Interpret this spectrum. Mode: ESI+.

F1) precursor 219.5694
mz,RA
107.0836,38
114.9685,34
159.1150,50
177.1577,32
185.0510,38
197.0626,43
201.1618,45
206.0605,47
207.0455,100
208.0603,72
Unassigned. RT 349 s.

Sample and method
Source: Citrus sinensis
Acquired on: maXis 4G
Preparation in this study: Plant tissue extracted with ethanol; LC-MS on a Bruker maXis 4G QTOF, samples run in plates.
Hlb disease rating: 3
Genotype: rootstock: Sour Orange
Material: Roots
Strain: Parson Brown
Health: Sick
Title: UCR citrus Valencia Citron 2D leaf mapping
